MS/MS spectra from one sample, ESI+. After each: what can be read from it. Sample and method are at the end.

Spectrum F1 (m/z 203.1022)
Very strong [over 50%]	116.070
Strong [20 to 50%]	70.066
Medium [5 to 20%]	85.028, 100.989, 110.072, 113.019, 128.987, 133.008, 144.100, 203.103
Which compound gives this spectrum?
Tentatively Ser-Pro, NC(CO)C(=O)N1CCCC1C(=O)O or a related isomer (C8H14N2O4, [M+H]+). The call may need more than this one scan. RT = 18 s.
Chance of each structure for C8H14N2O4 [M+H]+: Ser-Pro, NC(CO)C(=O)N1CCCC1C(=O)O: 51% | other: 49%
Assigned peaks: 203.103 C8H15N2O4+ precursor | 116.070 C5H10NO2+ | 85.028 C4H5O2+

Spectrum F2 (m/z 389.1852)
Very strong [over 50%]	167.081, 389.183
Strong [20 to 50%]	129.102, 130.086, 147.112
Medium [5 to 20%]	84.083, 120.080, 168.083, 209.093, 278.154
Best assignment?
Low-mass fragments fit 147.112 C6H15N2O2+, 130.086 C6H12NO2+, 129.102 C6H13N2O+, 120.080 C8H10N+. No confident formula. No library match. RT = 29 s

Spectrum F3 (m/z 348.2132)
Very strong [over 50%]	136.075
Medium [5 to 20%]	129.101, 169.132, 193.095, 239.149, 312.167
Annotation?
Ranked ion formulas (unconfirmed): C15H30N3O6+, score 0.16. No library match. RT = 192 s

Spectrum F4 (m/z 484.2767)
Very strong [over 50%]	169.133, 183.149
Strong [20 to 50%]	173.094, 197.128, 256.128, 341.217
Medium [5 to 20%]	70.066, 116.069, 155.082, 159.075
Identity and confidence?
C22H38N5O7+; most likely C22H37N5O7 as [M+H]+. No structure assigned. Class: Polypeptides. This scan alone may not settle the call. RT = 201 s.
Assigned peaks: 341.217 C16H29N4O4+ | 256.128 C11H18N3O4+ | 197.128 C10H17N2O2+ | 183.149 C10H19N2O+ | 173.094 C10H11N3+• | 169.133 C9H17N2O+ | 116.069 C5H10NO2+ | 70.066 C4H8N+

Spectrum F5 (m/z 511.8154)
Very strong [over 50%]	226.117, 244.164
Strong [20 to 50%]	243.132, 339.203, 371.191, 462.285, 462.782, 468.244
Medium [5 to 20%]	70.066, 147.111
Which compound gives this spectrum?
No confident formula. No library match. RT = 232 s

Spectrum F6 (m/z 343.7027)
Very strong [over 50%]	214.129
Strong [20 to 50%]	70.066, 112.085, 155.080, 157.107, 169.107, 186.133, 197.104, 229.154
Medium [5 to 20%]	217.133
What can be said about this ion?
Low-mass fragments fit 70.066 C4H8N+. No confident formula. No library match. RT = 235 s

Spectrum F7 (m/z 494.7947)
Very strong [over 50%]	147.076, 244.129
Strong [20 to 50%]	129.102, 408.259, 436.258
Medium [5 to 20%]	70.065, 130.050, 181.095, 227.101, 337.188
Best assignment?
Low-mass fragments fit 130.050 C5H8NO3+, 129.102 C6H13N2O+, 70.065 C4H8N+. No confident formula. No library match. RT = 238 s

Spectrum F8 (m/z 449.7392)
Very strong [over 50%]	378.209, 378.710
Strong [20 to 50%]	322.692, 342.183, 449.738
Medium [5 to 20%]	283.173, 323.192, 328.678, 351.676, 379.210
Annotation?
No confident formula. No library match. RT = 251 s

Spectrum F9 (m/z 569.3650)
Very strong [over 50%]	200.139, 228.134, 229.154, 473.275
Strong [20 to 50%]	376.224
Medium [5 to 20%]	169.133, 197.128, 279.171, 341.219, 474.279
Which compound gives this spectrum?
C27H49N6O7+; most likely C27H48N6O7 as [M+H]+. No structure assigned. Class: Polypeptides. RT = 262 s.
Assigned peaks: 473.275 C25H37N4O5+ | 279.171 C15H23N2O3+ | 229.154 C11H21N2O3+ | 228.134 C10H18N3O3+ | 200.139 C9H18N3O2+ | 197.128 C10H17N2O2+ | 169.133 C9H17N2O+

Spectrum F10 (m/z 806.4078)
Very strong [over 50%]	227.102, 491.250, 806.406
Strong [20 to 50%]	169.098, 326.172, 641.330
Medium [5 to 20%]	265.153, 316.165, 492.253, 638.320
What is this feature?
[M+H]+ of C41H55N7O10; probably CC(N)C(=O)N1CCCC1C(=O)NC(Cc1ccccc1)C(=O)N1CCCC1C(=O)NC(CCC(=O)O)C(=O)NC(C(=O)NC(Cc1ccccc1)C(=O)O)C(C)C or a near isomer. Class: Carboxylic acids and derivatives. RT = 270 s.
Chance of each structure for C41H55N7O10 [M+H]+: CC(N)C(=O)N1CCCC1C(=O)NC(Cc1ccccc1)C(=O)N1CCCC1C(=O)NC(CCC(=O)O)C(=O)NC(C(=O)NC(Cc1ccccc1)C(=O)O)C(C)C: 74% | other: 26%
Assigned peaks: 806.406 C41H56N7O10+ precursor | 316.165 C17H22N3O3+ | 265.153 C14H21N2O3+

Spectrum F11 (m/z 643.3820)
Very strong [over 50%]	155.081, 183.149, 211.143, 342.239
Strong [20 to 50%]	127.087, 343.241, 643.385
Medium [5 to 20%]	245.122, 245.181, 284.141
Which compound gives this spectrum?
Tentatively CCC(C)C(NC(=O)C1CCCN1C(=O)C(Cc1ccccc1)NC(=O)C1CCCN1C(=O)CN)C(=O)NC(CC(C)C)C(=O)O or a related isomer (C33H50N6O7, [M+H]+). Class: Polypeptides. RT = 279 s.
Chance of each structure for C33H50N6O7 [M+H]+: CCC(C)C(NC(=O)C(NC(=O)C1CCCN1C(=O)C(Cc1ccccc1)NC(=O)C1CCCN1C(=O)CN)C(C)CC)C(=O)O: 9% | CCC(C)C(NC(=O)C1CCCN1C(=O)C(Cc1ccccc1)NC(=O)C1CCCN1C(=O)CN)C(=O)NC(CC(C)C)C(=O)O: 3% | other: 88%
Assigned peaks: 643.385 C33H51N6O7+ precursor | 284.141 C21H18N+ | 211.143 C11H19N2O2+ | 183.149 C10H19N2O+ | 155.081 C7H11N2O2+ | 127.087 C6H11N2O+

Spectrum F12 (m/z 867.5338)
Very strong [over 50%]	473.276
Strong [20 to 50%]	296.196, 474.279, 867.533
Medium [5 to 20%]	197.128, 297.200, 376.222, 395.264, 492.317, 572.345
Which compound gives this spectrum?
C45H71N8O9+; most likely C45H70N8O9 as [M+H]+. No structure assigned. RT = 294 s.
Assigned peaks: 867.533 C45H71N8O9+ precursor | 296.196 C15H26N3O3+ | 197.128 C10H17N2O2+

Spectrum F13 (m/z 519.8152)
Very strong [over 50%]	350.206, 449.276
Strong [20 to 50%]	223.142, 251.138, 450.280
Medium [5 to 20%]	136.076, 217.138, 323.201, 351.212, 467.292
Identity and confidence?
Low-mass fragments fit 136.076 C8H10NO+. No confident formula. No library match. RT = 300 s

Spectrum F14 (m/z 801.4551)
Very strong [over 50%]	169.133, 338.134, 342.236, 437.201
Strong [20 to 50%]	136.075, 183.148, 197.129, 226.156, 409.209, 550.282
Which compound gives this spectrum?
Low-mass fragments fit 169.133 C9H17N2O+. No confident formula. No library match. RT = 304 s

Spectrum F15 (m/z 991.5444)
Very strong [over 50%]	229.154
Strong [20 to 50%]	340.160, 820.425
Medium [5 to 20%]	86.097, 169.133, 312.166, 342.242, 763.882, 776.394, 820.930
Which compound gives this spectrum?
Low-mass fragments fit 86.097 C5H12N+. No confident formula. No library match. RT = 305 s

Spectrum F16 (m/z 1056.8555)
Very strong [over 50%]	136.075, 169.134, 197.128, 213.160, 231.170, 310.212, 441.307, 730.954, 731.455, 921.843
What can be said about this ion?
Low-mass fragments fit 169.134 C9H17N2O+. No confident formula. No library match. RT = 314 s

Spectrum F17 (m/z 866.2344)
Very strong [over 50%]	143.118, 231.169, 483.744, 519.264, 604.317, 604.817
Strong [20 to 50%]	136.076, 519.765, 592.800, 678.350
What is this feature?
Low-mass fragments fit 136.076 C8H10NO+. No confident formula. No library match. RT = 320 s

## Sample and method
Source given for the study: food metagenome
Mass spectrometer: maXis
Method: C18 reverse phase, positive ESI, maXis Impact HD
Material: food
Extract: ethanol-water
Project: GFOP - Food - Plate1-26;28
